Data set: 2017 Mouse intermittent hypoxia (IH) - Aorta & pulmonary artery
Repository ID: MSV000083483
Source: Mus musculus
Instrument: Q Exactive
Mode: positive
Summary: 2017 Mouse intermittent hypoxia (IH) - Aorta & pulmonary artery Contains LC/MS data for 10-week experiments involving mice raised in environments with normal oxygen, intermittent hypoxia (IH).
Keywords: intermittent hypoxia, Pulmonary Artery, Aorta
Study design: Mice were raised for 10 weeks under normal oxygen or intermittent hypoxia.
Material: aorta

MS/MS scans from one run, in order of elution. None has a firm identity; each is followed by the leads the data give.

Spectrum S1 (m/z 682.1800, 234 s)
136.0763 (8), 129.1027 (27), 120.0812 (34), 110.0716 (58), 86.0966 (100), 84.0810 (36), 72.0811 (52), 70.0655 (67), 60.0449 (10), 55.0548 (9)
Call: By mass alone: 136.0763 C8H10NO+, 129.1027 C6H13N2O+, 120.0812 C8H10N+, 110.0716 C5H8N3+, 86.0966 C5H12N+, 84.0810 C5H10N+, 72.0811 C4H10N+, 70.0655 C4H8N+, 60.0449 C2H6NO+, 55.0548 C4H7+. Formula candidates: C21H36N3O22+ 0.15.

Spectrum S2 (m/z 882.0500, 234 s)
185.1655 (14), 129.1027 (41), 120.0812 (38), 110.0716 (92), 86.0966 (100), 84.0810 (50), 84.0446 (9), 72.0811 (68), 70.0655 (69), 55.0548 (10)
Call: By mass alone: 129.1027 C6H13N2O+, 120.0812 C8H10N+, 110.0716 C5H8N3+, 86.0966 C5H12N+, 84.0810 C5H10N+, 84.0446 C4H6NO+, 72.0811 C4H10N+, 70.0655 C4H8N+, 55.0548 C4H7+.

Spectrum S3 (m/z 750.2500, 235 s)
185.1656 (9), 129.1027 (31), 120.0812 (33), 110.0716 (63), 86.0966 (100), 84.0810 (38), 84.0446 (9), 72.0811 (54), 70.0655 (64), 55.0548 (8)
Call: By mass alone: 129.1027 C6H13N2O+, 120.0812 C8H10N+, 110.0716 C5H8N3+, 86.0966 C5H12N+, 84.0810 C5H10N+, 84.0446 C4H6NO+, 72.0811 C4H10N+, 70.0655 C4H8N+, 55.0548 C4H7+.

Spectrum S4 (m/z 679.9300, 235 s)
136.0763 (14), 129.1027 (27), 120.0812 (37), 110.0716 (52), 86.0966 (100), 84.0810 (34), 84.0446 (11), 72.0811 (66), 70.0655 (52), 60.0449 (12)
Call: By mass alone: 136.0763 C8H10NO+, 129.1027 C6H13N2O+, 120.0812 C8H10N+, 110.0716 C5H8N3+, 86.0966 C5H12N+, 84.0810 C5H10N+, 84.0446 C4H6NO+, 72.0811 C4H10N+, 70.0655 C4H8N+, 60.0449 C2H6NO+.

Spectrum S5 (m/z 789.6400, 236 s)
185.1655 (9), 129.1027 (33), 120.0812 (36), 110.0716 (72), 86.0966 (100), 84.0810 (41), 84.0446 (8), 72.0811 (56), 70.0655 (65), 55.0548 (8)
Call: By mass alone: 129.1027 C6H13N2O+, 120.0812 C8H10N+, 110.0716 C5H8N3+, 86.0966 C5H12N+, 84.0810 C5H10N+, 84.0446 C4H6NO+, 72.0811 C4H10N+, 70.0655 C4H8N+, 55.0548 C4H7+.

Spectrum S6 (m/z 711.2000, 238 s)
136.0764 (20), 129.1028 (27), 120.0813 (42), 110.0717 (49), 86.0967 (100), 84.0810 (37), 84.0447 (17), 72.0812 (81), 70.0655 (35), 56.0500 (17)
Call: By mass alone: 136.0764 C8H10NO+, 129.1028 C6H13N2O+, 120.0813 C8H10N+, 110.0717 C5H8N3+, 86.0967 C5H12N+, 84.0810 C5H10N+, 84.0447 C4H6NO+, 72.0812 C4H10N+, 70.0655 C4H8N+, 56.0500 C3H6N+. Formula candidates: C29H35N4O17+ 0.09.

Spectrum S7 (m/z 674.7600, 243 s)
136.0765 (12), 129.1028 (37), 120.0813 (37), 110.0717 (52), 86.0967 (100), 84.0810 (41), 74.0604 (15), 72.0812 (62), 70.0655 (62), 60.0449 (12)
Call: By mass alone: 136.0765 C8H10NO+, 129.1028 C6H13N2O+, 120.0813 C8H10N+, 110.0717 C5H8N3+, 86.0967 C5H12N+, 84.0810 C5H10N+, 74.0604 C3H8NO+, 72.0812 C4H10N+, 70.0655 C4H8N+, 60.0449 C2H6NO+.

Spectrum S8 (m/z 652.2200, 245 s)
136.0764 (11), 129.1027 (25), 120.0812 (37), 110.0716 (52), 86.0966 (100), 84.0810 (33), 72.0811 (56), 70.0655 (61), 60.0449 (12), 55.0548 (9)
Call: By mass alone: 136.0764 C8H10NO+, 129.1027 C6H13N2O+, 120.0812 C8H10N+, 110.0716 C5H8N3+, 86.0966 C5H12N+, 84.0810 C5H10N+, 72.0811 C4H10N+, 70.0655 C4H8N+, 60.0449 C2H6NO+, 55.0548 C4H7+. Formula candidates: C25H38N3O17+ 0.17.

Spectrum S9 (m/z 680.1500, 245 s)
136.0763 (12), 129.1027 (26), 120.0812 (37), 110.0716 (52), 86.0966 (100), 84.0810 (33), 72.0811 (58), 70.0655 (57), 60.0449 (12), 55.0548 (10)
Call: By mass alone: 136.0763 C8H10NO+, 129.1027 C6H13N2O+, 120.0812 C8H10N+, 110.0716 C5H8N3+, 86.0966 C5H12N+, 84.0810 C5H10N+, 72.0811 C4H10N+, 70.0655 C4H8N+, 60.0449 C2H6NO+, 55.0548 C4H7+.

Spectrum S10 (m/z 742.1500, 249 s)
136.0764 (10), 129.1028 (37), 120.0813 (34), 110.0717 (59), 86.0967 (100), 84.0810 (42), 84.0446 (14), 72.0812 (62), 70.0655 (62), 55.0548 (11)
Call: By mass alone: 136.0764 C8H10NO+, 129.1028 C6H13N2O+, 120.0813 C8H10N+, 110.0717 C5H8N3+, 86.0967 C5H12N+, 84.0810 C5H10N+, 84.0446 C4H6NO+, 72.0812 C4H10N+, 70.0655 C4H8N+, 55.0548 C4H7+.

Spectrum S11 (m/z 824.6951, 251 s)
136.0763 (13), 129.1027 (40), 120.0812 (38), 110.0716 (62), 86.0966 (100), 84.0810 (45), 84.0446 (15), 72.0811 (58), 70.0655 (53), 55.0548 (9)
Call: By mass alone: 136.0763 C8H10NO+, 129.1027 C6H13N2O+, 120.0812 C8H10N+, 110.0716 C5H8N3+, 86.0966 C5H12N+, 84.0810 C5H10N+, 84.0446 C4H6NO+, 72.0811 C4H10N+, 70.0655 C4H8N+, 55.0548 C4H7+.

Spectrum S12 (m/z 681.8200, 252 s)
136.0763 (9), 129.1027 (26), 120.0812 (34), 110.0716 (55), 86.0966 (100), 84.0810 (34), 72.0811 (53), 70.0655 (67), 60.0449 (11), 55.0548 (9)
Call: By mass alone: 136.0763 C8H10NO+, 129.1027 C6H13N2O+, 120.0812 C8H10N+, 110.0716 C5H8N3+, 86.0966 C5H12N+, 84.0810 C5H10N+, 72.0811 C4H10N+, 70.0655 C4H8N+, 60.0449 C2H6NO+, 55.0548 C4H7+.

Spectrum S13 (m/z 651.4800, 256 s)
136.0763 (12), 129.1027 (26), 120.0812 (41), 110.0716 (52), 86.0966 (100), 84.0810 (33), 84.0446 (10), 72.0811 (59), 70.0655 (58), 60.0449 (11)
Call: By mass alone: 136.0763 C8H10NO+, 129.1027 C6H13N2O+, 120.0812 C8H10N+, 110.0716 C5H8N3+, 86.0966 C5H12N+, 84.0810 C5H10N+, 84.0446 C4H6NO+, 72.0811 C4H10N+, 70.0655 C4H8N+, 60.0449 C2H6NO+.

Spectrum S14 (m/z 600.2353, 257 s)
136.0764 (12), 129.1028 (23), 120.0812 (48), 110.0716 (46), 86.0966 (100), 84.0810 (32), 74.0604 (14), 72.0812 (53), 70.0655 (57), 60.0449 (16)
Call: By mass alone: 136.0764 C8H10NO+, 129.1028 C6H13N2O+, 120.0812 C8H10N+, 110.0716 C5H8N3+, 86.0966 C5H12N+, 84.0810 C5H10N+, 74.0604 C3H8NO+, 72.0812 C4H10N+, 70.0655 C4H8N+, 60.0449 C2H6NO+. Formula candidates: C33H34N3O8+ 0.20.

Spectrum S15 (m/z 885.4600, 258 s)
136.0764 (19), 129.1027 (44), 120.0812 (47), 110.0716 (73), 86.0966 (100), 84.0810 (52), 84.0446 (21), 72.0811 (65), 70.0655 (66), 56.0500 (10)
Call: By mass alone: 136.0764 C8H10NO+, 129.1027 C6H13N2O+, 120.0812 C8H10N+, 110.0716 C5H8N3+, 86.0966 C5H12N+, 84.0810 C5H10N+, 84.0446 C4H6NO+, 72.0811 C4H10N+, 70.0655 C4H8N+, 56.0500 C3H6N+.

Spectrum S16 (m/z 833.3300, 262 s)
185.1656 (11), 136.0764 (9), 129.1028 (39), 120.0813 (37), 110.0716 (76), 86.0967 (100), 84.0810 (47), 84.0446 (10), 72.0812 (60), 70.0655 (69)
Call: By mass alone: 136.0764 C8H10NO+, 129.1028 C6H13N2O+, 120.0813 C8H10N+, 110.0716 C5H8N3+, 86.0967 C5H12N+, 84.0810 C5H10N+, 84.0446 C4H6NO+, 72.0812 C4H10N+, 70.0655 C4H8N+.

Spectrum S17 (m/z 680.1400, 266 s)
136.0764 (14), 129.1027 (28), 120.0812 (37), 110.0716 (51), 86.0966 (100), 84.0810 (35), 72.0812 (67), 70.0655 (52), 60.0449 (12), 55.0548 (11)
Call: By mass alone: 136.0764 C8H10NO+, 129.1027 C6H13N2O+, 120.0812 C8H10N+, 110.0716 C5H8N3+, 86.0966 C5H12N+, 84.0810 C5H10N+, 72.0812 C4H10N+, 70.0655 C4H8N+, 60.0449 C2H6NO+, 55.0548 C4H7+. Formula candidates: C28H30N3O15S+ 0.47.

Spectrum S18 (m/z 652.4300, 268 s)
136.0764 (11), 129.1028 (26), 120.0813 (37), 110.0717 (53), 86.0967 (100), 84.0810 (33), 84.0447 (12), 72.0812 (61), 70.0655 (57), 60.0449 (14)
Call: By mass alone: 136.0764 C8H10NO+, 129.1028 C6H13N2O+, 120.0813 C8H10N+, 110.0717 C5H8N3+, 86.0967 C5H12N+, 84.0810 C5H10N+, 84.0447 C4H6NO+, 72.0812 C4H10N+, 70.0655 C4H8N+, 60.0449 C2H6NO+. Formula candidates: C33H58N5O8+ 0.21.

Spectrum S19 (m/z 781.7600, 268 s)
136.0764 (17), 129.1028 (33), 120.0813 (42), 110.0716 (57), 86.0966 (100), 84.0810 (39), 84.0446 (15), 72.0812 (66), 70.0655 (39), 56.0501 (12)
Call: By mass alone: 136.0764 C8H10NO+, 129.1028 C6H13N2O+, 120.0813 C8H10N+, 110.0716 C5H8N3+, 86.0966 C5H12N+, 84.0810 C5H10N+, 84.0446 C4H6NO+, 72.0812 C4H10N+, 70.0655 C4H8N+, 56.0501 C3H6N+.

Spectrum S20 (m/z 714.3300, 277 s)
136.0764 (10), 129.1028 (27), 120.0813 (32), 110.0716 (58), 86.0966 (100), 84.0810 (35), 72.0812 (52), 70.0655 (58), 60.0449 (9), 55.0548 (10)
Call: By mass alone: 136.0764 C8H10NO+, 129.1028 C6H13N2O+, 120.0813 C8H10N+, 110.0716 C5H8N3+, 86.0966 C5H12N+, 84.0810 C5H10N+, 72.0812 C4H10N+, 70.0655 C4H8N+, 60.0449 C2H6NO+, 55.0548 C4H7+. Formula candidates: C29H52N3O17+ 0.16.

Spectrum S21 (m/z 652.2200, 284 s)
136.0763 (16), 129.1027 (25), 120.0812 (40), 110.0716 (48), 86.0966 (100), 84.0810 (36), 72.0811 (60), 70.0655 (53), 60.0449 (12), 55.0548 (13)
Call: By mass alone: 136.0763 C8H10NO+, 129.1027 C6H13N2O+, 120.0812 C8H10N+, 110.0716 C5H8N3+, 86.0966 C5H12N+, 84.0810 C5H10N+, 72.0811 C4H10N+, 70.0655 C4H8N+, 60.0449 C2H6NO+, 55.0548 C4H7+. Formula candidates: C25H38N3O17+ 0.19.

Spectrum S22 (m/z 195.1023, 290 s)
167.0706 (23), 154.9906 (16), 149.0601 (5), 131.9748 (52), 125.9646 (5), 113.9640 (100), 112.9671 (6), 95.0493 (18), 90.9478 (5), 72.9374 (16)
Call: C11H15O3+; most likely C11H14O3 as [M+H]+. No structure assigned. Much of the strong signal is not assigned to this ion.

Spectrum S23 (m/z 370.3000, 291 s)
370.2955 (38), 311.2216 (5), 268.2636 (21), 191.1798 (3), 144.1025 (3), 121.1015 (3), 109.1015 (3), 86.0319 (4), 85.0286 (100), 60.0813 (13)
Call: By mass alone: 85.0286 C4H5O2+, 60.0813 C3H10N+.

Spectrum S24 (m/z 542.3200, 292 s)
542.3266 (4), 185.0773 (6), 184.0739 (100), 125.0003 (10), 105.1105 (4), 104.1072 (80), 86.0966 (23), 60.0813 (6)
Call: By mass alone: 104.1072 C5H14NO+, 86.0966 C5H12N+, 60.0813 C3H10N+.

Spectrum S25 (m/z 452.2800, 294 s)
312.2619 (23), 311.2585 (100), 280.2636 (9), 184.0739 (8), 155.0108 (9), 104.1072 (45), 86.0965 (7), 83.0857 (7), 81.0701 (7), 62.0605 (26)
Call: Ion formula C21H43NO7P+; adduct and structure open. Class: Glycerophospholipids. (p = 1.00).
Assigned peaks: 311.2585 C19H35O3+; 280.2636 C18H34NO+; 184.0739 C5H15NO4P+; 155.0108 C3H8O5P+; 104.1072 C5H14NO+; 86.0965 C5H12N+; 83.0857 C6H11+; 81.0701 C6H9+; 62.0605 C2H8NO+

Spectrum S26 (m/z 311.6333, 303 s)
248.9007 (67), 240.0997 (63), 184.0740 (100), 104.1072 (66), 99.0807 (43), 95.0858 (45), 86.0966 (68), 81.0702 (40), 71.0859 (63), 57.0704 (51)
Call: By mass alone: 104.1072 C5H14NO+, 99.0807 C6H11O+, 95.0858 C7H11+, 86.0966 C5H12N+, 81.0702 C6H9+, 71.0859 C5H11+, 57.0704 C4H9+.

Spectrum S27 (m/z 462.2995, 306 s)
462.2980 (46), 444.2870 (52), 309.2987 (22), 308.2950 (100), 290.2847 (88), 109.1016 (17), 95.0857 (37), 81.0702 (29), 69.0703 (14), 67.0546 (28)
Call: Likely the lipid LPE O-18:3 (C23H44NO6P, [M+H]+). (p = 0.84).
Assigned peaks: 462.2980 C23H45NO6P+ (precursor); 444.2870 C23H43NO5P+; 308.2950 C20H38NO+; 290.2847 C20H36N+; 109.1016 C8H13+; 95.0857 C7H11+; 81.0702 C6H9+; 69.0703 C5H9+; 67.0546 C5H7+

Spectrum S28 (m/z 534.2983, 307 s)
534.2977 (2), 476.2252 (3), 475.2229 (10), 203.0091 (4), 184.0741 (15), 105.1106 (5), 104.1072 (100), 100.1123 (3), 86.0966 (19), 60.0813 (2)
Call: Likely the lipid LPC 16:0 (C24H50NO7P, [M+K]+). (p = 0.82).
Assigned peaks: 534.2977 C24H50KNO7P+ (precursor); 475.2229 C21H41KO7P+; 104.1072 C5H14NO+; 86.0966 C5H12N+

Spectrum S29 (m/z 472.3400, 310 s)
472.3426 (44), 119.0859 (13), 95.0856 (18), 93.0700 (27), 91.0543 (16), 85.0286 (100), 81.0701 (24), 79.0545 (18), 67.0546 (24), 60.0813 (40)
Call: Tentative composition C27H47NNaO4+. This ion alone may not settle the call. (p = 0.66).
Assigned peaks: 472.3426 C27H47NNaO4+ (precursor); 119.0859 C9H11+; 95.0856 C7H11+; 93.0700 C7H9+; 91.0543 C7H7+; 85.0286 C4H5O2+; 81.0701 C6H9+; 79.0545 C6H7+; 67.0546 C5H7+; 60.0813 C3H10N+

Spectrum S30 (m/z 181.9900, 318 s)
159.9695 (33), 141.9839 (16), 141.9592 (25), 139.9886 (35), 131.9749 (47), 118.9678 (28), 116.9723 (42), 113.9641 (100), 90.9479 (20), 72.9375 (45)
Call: Reads as inorganic or metal-containing ion. (p = 0.80)
